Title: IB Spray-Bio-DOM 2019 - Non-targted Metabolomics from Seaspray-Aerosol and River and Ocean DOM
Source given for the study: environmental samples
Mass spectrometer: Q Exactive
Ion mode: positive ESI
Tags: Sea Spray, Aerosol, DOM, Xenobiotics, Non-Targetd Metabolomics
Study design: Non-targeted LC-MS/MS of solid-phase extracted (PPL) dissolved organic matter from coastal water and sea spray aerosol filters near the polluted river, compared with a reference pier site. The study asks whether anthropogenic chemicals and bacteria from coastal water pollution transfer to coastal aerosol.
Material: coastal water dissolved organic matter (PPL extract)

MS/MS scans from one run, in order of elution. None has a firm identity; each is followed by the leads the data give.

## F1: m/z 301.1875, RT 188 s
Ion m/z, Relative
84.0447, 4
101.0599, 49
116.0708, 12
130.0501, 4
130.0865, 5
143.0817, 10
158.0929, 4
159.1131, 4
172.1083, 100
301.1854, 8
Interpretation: By mass alone: 172.1083 C7H14N3O2+, 143.0817 C6H11N2O2+, 130.0865 C6H12NO2+, 116.0708 C5H10NO2+, 101.0599 C5H9O2+. Candidate ion formulas, none certain: C13H25N4O4+ (score 0.38, explains 82%).

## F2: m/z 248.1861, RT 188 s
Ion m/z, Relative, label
85.0650, 5, C5H9O+ loss of C7H17NO3
88.0758, 6, C4H10NO+ loss of C8H16O3
97.0649, 14, C6H9O+ loss of C6H17NO3
115.0756, 20, C6H11O2+ loss of C6H15NO2
127.0756, 5, C7H11O2+ loss of C5H15NO2
149.9613, 5, 
188.0714, 5, 
189.0746, 8, 
233.1415, 6, 
248.1864, 100, C12H26NO4+ precursor
Interpretation: Ion formula probably C12H26NO4+.

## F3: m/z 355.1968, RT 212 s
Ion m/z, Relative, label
87.0443, 4, C4H7O2+
89.0599, 31, C4H9O2+
101.0599, 2, 
103.0392, 5, C4H7O3+
115.0756, 6, C6H11O2+
117.0549, 100, C5H9O3+
133.0861, 15, 
161.0815, 5, C7H13O4+ loss of C8H18O5
177.1134, 2, 
337.1805, 2, 
Interpretation: [M+H]+ of C15H30O9; best candidate, uncertain: COC(=O)COCCOCCOCCOCCOCCOCCO. Class: Carboxylic acids and derivatives.
Chance of each structure for C15H30O9 [M+H]+: COC(=O)COCCOCCOCCOCCOCCOCCO: 0.60 | something else: 0.40

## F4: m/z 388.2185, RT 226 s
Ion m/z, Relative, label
87.0443, 100, C4H7O2+
89.0599, 40, C4H9O2+
117.0548, 70, C5H9O3+
131.0705, 22, C6H11O3+
133.0861, 26, 
152.1436, 19, C10H18N+
161.0812, 8, C7H13O4+
177.1125, 7, C8H17O4+
219.1231, 10, 
371.2280, 7, 
Interpretation: Ion formula probably C15H34NO10+.

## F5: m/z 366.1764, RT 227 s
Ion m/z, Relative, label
96.0809, 3, 
100.0757, 3, 
101.0599, 2, 
115.0756, 3, 
117.0548, 56, C5H9O3+
160.0429, 3, 
160.0970, 9, C7H14NO3+
186.1127, 5, C9H16NO3+ loss of C6H12O6
276.1447, 100, C12H22NO6+ loss of C3H6O3
366.1762, 90, C15H28NO9+ precursor
Interpretation: C15H28NO9+; most likely C15H27NO9 as [M+H]+. No structure assigned.
Chance of each structure for C15H27NO9 [M+H]+: COC(=O)COCCN(CCOCC(=O)OC)CCOCC(=O)OC: 0.30 | O=C(O)CCOCCN(CCOCCC(=O)O)CCOCCC(=O)O: 0.14 | 2-[bis(2-ethoxycarbonyloxyethyl)amino]ethyl ethyl carbonate, CCOC(=O)OCCN(CCOC(=O)OCC)CCOC(=O)OCC: 0.04 | something else: 0.52

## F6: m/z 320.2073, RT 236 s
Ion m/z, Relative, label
111.0807, 3, 
115.0757, 3, 
125.0601, 5, C7H9O2+ loss of C8H21NO4
141.0914, 3, 
143.0706, 5, C7H11O3+ loss of C8H19NO3
169.0863, 22, C9H13O3+ loss of C6H17NO3
201.1125, 100, C10H17O4+ loss of C5H13NO2
302.1045, 3, 
302.1404, 3, 
320.2073, 23, C15H30NO6+ precursor
Interpretation: Ion formula probably C15H30NO6+.

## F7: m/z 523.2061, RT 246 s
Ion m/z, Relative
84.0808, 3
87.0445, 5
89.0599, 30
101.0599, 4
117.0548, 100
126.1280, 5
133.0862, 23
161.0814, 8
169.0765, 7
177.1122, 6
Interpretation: By mass alone: 169.0765 C11H9N2+, 161.0814 C7H13O4+, 126.1280 C8H16N+, 117.0548 C5H9O3+, 89.0599 C4H9O2+. Candidate ion formulas, none certain: C26H32N2NaO8+ (score 0.08, explains 85%).

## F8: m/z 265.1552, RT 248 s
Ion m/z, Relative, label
84.0446, 26, C4H6NO+ loss of C10H15NO2
91.0543, 65, C7H7+ loss of C7H14N2O3
119.0857, 100, C9H11+ loss of C5H10N2O3
130.0501, 31, C5H8NO3+ loss of C9H13N
131.0704, 6, C6H11O3+ loss of C8H10N2
136.1123, 66, C9H14N+ loss of C5H7NO3
219.1528, 9, 
233.0932, 7, 
248.1285, 45, C14H18NO3+ loss of NH3
265.1545, 40, C14H21N2O3+ precursor
Interpretation: [M+H]+ of C14H20N2O3; a weak lead is 2-amino-5-oxo-5-(1-phenylpropan-2-ylamino)pentanoic acid, CC(Cc1ccccc1)NC(=O)CCC(N)C(=O)O or something close to it. Class: Carboxylic acids and derivatives.
Chance of each structure for C14H20N2O3 [M+H]+: 2-amino-5-oxo-5-(1-phenylpropan-2-ylamino)pentanoic acid, CC(Cc1ccccc1)NC(=O)CCC(N)C(=O)O: 0.37 | something else: 0.63

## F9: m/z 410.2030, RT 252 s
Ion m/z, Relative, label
84.0810, 5, C5H10N+
100.0756, 5, C5H10NO+
101.0600, 10, C5H9O2+
115.0757, 7, C6H11O2+
117.0549, 54, C5H9O3+
160.0972, 9, C7H14NO3+
276.1449, 100, C12H22NO6+ loss of C5H10O4
320.1714, 36, C14H26NO7+ loss of C3H6O3
392.1747, 6, 
410.2016, 98, C17H32NO10+ precursor
Interpretation: Ion formula probably C17H32NO10+.

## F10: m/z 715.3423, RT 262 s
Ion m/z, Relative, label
87.0443, 16, C4H7O2+
89.0599, 100, C4H9O2+
107.0703, 4, 
117.0913, 2, 
131.0704, 4, C6H11O3+
133.0861, 68, 
175.0970, 3, 
177.1125, 19, C8H17O4+
221.1393, 3, 
635.3881, 3, 
Interpretation: C28H59O18S+; most likely C28H58O18S as [M+H]+. No structure assigned.
Chance of each structure for C28H58O18S [M+H]+: O=S(=O)(O)OCCOCCOCCOCCOCCOCCOCCOCCOCCOCCOCCOCCOCCOCCO: 0.46 | O=S(=O)(OCCOCCOCCOCCOCCOCCOCCO)OCCOCCOCCOCCOCCOCCOCCO (in silico): 0.03 | something else: 0.51

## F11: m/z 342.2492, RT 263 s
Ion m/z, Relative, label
75.0444, 35, C3H7O2+
89.0599, 100, C4H9O2+
103.0755, 40, C5H11O2+
115.0756, 31, C6H11O2+
133.0861, 95, 
147.1019, 25, C7H15O3+ loss of C8H21NO4
173.1176, 21, C9H17O3+ loss of C6H19NO4
191.1281, 32, 
267.1807, 16, C12H27O6+ loss of C3H9NO
325.2227, 61, C15H33O7+ loss of NH3
Interpretation: C15H36NO7+; most likely C15H32O7 as [M+NH4]+. No structure assigned. Class: Organooxygen compounds.

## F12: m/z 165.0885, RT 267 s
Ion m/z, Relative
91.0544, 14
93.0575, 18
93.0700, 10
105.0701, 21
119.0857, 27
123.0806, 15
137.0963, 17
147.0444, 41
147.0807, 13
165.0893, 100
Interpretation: By mass alone: 123.0806 C8H11O+, 93.0700 C7H9+, 91.0544 C7H7+.

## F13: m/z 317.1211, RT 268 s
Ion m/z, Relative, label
93.0701, 1, C7H9+
101.0599, 1, C5H9O2+
115.0756, 30, C6H11O2+
130.0867, 1, 
132.1021, 3, 
158.1178, 4, 
203.1404, 1, 
285.1235, 2, 
299.1368, 2, 
317.1213, 100, C12H22NaO8+ precursor
Interpretation: C12H22NaO8+; most likely C12H22O8 as [M+Na]+. No structure assigned. This ion alone may not settle the call.

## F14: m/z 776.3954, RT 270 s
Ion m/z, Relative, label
87.0442, 17, C4H7O2+
89.0599, 100, C4H9O2+
131.0706, 6, C6H11O3+
133.0861, 71, 
175.0969, 4, 
177.1124, 22, C8H17O4+
221.1388, 4, C10H21O5+
283.1759, 3, 
679.4124, 17, C30H63O16+ loss of H3NO3S
696.4383, 11, 
Interpretation: [M+NH4]+ of C30H62O19S; best candidate, uncertain: O=S(=O)(O)OCCOCCOCCOCCOCCOCCOCCOCCOCCOCCOCCOCCOCCOCCOCCO.
Chance of each structure for C30H62O19S [M+NH4]+: O=S(=O)(O)OCCOCCOCCOCCOCCOCCOCCOCCOCCOCCOCCOCCOCCOCCOCCO: 0.52 | something else: 0.48

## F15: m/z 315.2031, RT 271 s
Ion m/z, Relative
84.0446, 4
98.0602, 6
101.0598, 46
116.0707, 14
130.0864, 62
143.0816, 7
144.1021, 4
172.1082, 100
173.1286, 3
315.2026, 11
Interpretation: Candidate ion formulas, none certain: C14H27N4O4+ (score 0.81, explains 98%). Top candidate: [M+H]+ of C14H26N4O4. Assuming C14H27N4O4+: fragments: 172.1082 C7H14N3O2+, 143.0816 C6H11N2O2+, 130.0864 C6H12NO2+, 116.0707 C5H10NO2+, 101.0598 C5H9O2+, 98.0602 C5H8NO+.
